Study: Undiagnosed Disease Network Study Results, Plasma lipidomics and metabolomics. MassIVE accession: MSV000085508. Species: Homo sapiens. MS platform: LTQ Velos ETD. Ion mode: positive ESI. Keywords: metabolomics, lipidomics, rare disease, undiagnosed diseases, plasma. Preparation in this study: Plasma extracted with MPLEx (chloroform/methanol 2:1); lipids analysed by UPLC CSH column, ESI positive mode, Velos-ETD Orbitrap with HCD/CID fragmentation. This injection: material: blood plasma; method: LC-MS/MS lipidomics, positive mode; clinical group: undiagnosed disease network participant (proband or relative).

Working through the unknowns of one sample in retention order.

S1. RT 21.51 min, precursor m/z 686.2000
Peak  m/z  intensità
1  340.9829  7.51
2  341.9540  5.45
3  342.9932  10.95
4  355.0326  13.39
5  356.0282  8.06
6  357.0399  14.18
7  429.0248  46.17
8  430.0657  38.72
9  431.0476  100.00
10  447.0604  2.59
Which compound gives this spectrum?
Reads as siloxane background ion. This scan alone may not settle the call. Estimated probability 0.93.

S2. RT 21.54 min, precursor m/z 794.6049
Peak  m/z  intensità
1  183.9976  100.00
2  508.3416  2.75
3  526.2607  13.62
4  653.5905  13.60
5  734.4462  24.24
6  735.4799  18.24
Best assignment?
Tentative composition C46H85NO7P+. This scan alone may not settle the call. Much of the strong signal is not assigned to this ion.

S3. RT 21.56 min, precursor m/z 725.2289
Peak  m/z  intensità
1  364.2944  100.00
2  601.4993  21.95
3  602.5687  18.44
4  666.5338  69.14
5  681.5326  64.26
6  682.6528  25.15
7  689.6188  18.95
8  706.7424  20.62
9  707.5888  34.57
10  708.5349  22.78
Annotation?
Tentative composition C33H41O18+. This scan alone may not settle the call. Much of the strong signal is not assigned to this ion.

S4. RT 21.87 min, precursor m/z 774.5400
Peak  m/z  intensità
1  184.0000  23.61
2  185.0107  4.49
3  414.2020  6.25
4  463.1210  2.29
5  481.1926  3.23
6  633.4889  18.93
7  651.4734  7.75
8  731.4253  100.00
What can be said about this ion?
Tentative composition C45H77NO7P+. This scan alone may not settle the call. Much of the strong signal is not assigned to this ion.

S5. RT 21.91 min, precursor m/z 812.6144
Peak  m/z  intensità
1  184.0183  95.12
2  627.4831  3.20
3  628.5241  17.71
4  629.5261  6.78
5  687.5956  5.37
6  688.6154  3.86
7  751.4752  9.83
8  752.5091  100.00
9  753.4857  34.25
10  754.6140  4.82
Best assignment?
Tentative composition C46H87NO8P+. This scan alone may not settle the call. Much of the strong signal is not assigned to this ion.

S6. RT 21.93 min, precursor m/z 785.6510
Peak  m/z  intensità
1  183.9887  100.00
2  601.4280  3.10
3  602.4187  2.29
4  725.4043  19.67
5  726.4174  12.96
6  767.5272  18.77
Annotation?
Probably SM 40:2;O2, C45H89N2O6P, as [M+H]+. Estimated probability 0.85.

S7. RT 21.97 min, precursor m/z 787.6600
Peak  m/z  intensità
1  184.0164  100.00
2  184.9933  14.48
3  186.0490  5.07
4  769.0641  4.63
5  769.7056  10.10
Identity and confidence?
A weak lead: SM 40:2;O2, C45H89N2O6P, [M+H]+. The selected precursor is its M+2 isotope peak. Estimated probability 0.56.

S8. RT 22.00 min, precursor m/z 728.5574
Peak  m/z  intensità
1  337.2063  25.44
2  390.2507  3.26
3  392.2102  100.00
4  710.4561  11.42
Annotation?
Ion formula C41H79NO7P+; adduct and structure open. Likely class: Glycerophospholipids. This scan alone may not settle the call. Estimated probability 0.97.
Peaks: m/z 392.2102 C22H33O4P+•
